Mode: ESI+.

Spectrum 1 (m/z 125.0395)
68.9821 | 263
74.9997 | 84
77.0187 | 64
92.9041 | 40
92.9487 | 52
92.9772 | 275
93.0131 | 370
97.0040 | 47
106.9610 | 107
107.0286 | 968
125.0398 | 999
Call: Likely aluminium adduct ion: AlC2H10O4+. Confidence 0.79. tR 5.4 min.

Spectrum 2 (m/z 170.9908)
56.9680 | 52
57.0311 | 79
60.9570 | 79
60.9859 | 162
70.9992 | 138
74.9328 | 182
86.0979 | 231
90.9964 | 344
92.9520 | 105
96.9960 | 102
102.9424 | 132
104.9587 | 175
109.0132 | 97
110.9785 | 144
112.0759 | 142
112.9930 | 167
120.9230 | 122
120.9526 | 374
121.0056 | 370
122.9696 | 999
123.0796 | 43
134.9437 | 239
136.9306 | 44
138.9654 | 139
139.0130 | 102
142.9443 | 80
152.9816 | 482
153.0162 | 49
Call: Reads as inorganic or metal-containing ion. Confidence 0.80. tR 5.4 min.

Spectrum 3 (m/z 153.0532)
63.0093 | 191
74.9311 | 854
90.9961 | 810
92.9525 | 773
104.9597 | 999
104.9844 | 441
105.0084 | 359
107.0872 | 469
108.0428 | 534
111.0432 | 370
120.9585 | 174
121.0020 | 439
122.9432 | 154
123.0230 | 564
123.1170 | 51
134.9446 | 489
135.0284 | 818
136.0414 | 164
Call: Ion formula probably C6H10NaO3+. A better scan would help confirm this. Some main peaks are unassigned, so the spectrum may be mixed. tR 5.4 min.

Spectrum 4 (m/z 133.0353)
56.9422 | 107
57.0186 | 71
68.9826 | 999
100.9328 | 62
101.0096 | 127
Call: Likely magnesium adduct ion: MgC3H9O4+. Confidence 0.74. tR 5.5 min.

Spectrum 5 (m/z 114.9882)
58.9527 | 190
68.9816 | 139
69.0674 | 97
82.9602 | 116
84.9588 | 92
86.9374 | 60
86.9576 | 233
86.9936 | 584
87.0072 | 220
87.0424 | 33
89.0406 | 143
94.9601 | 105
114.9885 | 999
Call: Reads as inorganic or metal-containing ion. Confidence 0.80. tR 5.5 min.

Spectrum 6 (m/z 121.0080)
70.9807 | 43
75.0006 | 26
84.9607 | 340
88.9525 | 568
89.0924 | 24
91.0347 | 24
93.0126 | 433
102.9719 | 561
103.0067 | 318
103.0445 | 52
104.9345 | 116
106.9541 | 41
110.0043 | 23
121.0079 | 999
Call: Reads as inorganic or metal-containing ion. Confidence 0.80. tR 5.5 min.

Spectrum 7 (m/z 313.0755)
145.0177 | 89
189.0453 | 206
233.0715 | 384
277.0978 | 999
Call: Ranked ion formulas (unconfirmed): C17H14ClN2O2+ (72% of fragment height). Mass differences fit HCl to 277.0978. tR 5.6 min.

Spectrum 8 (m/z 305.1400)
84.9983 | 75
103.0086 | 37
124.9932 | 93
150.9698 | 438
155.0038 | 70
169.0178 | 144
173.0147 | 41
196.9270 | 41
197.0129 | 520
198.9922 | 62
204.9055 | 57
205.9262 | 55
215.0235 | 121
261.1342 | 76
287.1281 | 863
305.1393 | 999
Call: Ion formula probably C17H21O5+. tR 5.6 min.

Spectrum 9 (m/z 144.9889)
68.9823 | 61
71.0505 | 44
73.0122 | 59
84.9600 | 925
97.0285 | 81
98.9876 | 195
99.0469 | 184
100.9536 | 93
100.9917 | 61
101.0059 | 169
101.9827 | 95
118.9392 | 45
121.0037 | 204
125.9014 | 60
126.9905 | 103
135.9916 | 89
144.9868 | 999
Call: Reads as inorganic or metal-containing ion. A better scan would help confirm this. Confidence 0.70. tR 5.6 min.

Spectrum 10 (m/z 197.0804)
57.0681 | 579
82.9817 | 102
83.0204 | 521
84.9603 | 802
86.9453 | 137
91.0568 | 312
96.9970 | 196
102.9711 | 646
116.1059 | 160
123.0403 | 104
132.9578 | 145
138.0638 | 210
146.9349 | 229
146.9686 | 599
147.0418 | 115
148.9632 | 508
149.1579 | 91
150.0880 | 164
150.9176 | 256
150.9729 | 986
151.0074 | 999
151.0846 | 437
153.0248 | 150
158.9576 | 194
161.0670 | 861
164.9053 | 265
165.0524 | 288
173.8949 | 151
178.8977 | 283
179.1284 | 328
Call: Ion formula probably C8H14NaO4+. This spectrum alone may not be enough to confirm it. Some main peaks are unassigned, so the spectrum may be mixed. tR 5.7 min.

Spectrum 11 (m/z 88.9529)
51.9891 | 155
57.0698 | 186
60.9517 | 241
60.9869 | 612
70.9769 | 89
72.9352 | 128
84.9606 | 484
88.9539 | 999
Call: Reads as inorganic or metal-containing ion. Confidence 0.80. tR 5.7 min.

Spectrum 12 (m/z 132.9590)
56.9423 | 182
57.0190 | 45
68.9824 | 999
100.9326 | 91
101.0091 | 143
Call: Reads as inorganic or metal-containing ion. Confidence 0.80. tR 5.7 min.

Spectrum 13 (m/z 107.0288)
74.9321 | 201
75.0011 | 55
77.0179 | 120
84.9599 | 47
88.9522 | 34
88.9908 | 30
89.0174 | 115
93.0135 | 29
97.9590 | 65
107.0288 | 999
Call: Mass differences fit H2O to 89.0174, CH2O to 77.0179, CH4O to 75.0011. tR 5.7 min.

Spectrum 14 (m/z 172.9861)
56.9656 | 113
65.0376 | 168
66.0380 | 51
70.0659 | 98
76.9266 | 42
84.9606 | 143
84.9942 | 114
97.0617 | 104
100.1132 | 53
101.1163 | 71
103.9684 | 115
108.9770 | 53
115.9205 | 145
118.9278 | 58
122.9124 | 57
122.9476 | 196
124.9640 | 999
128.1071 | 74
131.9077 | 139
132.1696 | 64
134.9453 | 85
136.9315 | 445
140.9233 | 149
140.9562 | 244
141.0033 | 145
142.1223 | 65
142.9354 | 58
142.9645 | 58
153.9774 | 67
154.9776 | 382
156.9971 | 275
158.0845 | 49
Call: Reads as inorganic or metal-containing ion. A better scan would help confirm this. Confidence 0.78. tR 5.7 min.

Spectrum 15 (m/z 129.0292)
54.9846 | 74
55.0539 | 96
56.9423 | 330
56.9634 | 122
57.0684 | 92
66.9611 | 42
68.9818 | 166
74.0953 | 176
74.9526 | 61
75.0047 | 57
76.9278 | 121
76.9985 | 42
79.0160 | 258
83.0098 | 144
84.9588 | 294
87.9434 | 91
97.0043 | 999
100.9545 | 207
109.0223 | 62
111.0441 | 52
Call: Reads as inorganic or metal-containing ion. A better scan would help confirm this. Confidence 0.76. tR 5.7 min.

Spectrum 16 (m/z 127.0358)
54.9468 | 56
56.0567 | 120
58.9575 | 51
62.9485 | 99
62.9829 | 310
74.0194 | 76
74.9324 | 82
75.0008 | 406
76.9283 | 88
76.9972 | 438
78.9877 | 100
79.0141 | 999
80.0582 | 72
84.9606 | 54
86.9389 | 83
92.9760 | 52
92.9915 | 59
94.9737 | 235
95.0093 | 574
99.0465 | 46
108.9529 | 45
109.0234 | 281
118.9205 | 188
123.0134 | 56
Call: Likely magnesium adduct ion: MgC3H7N2O2+. Confidence 0.71. tR 5.8 min.

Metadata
Sample origin: Mus musculus
Instrument: 6545 Q-TOF LC/MS
Extract: chloroform-methanol-water (1:3:1)
Material: bronchoalveolar lavage fluid
Latitude and longitude as deposited: 40.00 N, 83.02 W
Treatment: IL-10 engineered extracellular vesicles
Health: ARDS (acute respiratory distress syndrome)
Study: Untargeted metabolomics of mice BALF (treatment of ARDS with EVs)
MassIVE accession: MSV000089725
